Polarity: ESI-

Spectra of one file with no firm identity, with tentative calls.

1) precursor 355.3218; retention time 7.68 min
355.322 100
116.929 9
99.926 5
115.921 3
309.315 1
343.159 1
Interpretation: Best ion formula, uncertain: C22H43O3-. May be an in-source fragment.

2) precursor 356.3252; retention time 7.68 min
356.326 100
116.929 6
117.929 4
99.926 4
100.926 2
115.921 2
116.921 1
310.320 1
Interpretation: Best ion formula, uncertain: C22H43O3-. The selected precursor is its M+1 isotope peak.

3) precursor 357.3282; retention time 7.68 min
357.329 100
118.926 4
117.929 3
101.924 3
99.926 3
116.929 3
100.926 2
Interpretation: Best ion formula, uncertain: C22H43O3-. The selected precursor is its M+2 isotope peak.

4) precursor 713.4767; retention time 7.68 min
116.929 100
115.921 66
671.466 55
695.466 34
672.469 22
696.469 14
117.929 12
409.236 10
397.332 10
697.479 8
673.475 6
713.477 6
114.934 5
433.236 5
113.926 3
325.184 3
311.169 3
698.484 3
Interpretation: Best ion formula, uncertain: C39H70O9P-. A better scan would help confirm this. Some main peaks are unassigned, so the spectrum may be mixed.

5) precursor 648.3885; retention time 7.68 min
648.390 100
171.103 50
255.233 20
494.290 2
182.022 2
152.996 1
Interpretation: Candidate ion formulas, none certain: C32H59NO10P- (score 0.73, explains 100%). Top candidate: [M-H]- of C32H60NO10P. If C32H59NO10P-: assigned ions: 255.233 C16H31O2-, 171.103 C9H15O3-.

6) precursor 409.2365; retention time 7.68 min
152.996 100 C3H6O5P-
409.236 81 precursor
78.959 28 O3P-
255.233 6 C16H31O2-
171.007 3
96.970 2
363.328 2
Interpretation: Likely the lipid LPA 16:0 (C19H39O7P, [M-H]-).

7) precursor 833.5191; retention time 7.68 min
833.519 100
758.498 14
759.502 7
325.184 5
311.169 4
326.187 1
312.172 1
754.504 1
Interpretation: The ion is C43H78O13P-. A better scan would help confirm this.

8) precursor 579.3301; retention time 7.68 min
78.959 100 O3P-
579.329 16 precursor
255.233 14 C16H31O2-
152.996 13 C3H6O5P-
125.097 8 C8H13O-
187.097 4
391.226 3
96.970 3
323.088 2
Interpretation: Likely the lipid PA 25:1;O2 (C28H53O10P, [M-H]-).

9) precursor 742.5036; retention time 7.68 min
742.505 100 precursor
279.233 86 C18H31O2-
255.233 31 C16H31O2-
78.959 6 O3P-
281.249 5 C18H33O2-
152.996 3
480.274 2
168.007 2
Interpretation: C40H73NO9P-; most likely C40H74NO9P as [M-H]-. No structure assigned. Class: Glycerophospholipids.
Structure candidates for C40H74NO9P [M-H]-, most likely first: CCCCCC=CCC=CCCCCCCCC(=O)OC(COC(=O)CCCCCCCCCCCCCCC)COP(=O)(O)OCCNC=O (in silico): 0.06 | CCCCCC=CCC=CCCCCCCCC(=O)OC(COC(=O)CCCCCCCCCCCCCCC)COP(=O)(O)OCC(N)C=O (in silico): 0.03 | other: 0.91

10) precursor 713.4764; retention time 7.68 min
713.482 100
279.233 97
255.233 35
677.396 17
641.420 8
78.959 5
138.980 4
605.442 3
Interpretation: Candidate ion formulas, none certain: C39H70O9P- (score 0.84, explains 86%). Top candidate: [M-H]- of C39H71O9P. If C39H70O9P-: peaks explained: 641.420 C35H62O8P-, 279.233 C18H31O2-, 255.233 C16H31O2-, 138.980 C2H4O5P-, 78.959 O3P-.

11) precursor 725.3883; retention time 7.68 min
725.388 100 precursor
171.103 23 C9H15O3-
255.233 19 C16H31O2-
241.012 12 C6H10O8P-
78.959 8 O3P-
152.996 5 C3H6O5P-
391.226 3 C19H36O6P-
553.277 3 C25H46O11P-
223.001 2 C6H8O7P-
96.970 2 H2O4P-
259.023 1
297.040 1
307.095 1
469.148 1
127.113 1
Interpretation: A weak lead: PI 25:1;O, C34H63O14P, [M-H]-.

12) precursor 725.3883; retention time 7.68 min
725.389 100 precursor
171.103 22 C9H15O3-
255.233 18 C16H31O2-
241.012 10 C6H10O8P-
78.959 7 O3P-
152.996 5 C3H6O5P-
391.226 3 C19H36O6P-
553.277 3 C25H46O11P-
223.001 2 C6H8O7P-
96.970 2 H2O4P-
307.095 1
259.023 1
297.039 1
Interpretation: A weak lead: PI 25:1;O, C34H63O14P, [M-H]-.

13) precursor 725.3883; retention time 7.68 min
725.389 100 precursor
171.103 22 C9H15O3-
255.233 17 C16H31O2-
241.012 11 C6H10O8P-
78.959 7 O3P-
152.996 5 C3H6O5P-
391.225 3 C19H36O6P-
553.279 3 C25H46O11P-
96.970 2 H2O4P-
223.001 2 C6H8O7P-
Interpretation: A weak lead: PI 25:1;O, C34H63O14P, [M-H]-.

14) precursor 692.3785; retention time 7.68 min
692.380 100 precursor
255.233 7 C16H31O2-
620.394 4 C31H59NO9P-
152.996 3 C3H6O5P-
Interpretation: A weak lead: PS 27:2;O2, C33H60NO12P, [M-H]-.

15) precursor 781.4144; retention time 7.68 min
781.412 100 precursor
183.139 23 C11H19O2-
241.012 12 C6H10O8P-
78.959 11 O3P-
227.129 9 C12H19O4-
165.129 6 C11H17O-
255.233 5 C16H31O2-
279.233 5 C18H31O2-
Interpretation: A weak lead: PI 28:2;O2, C37H67O15P, [M-H]-.
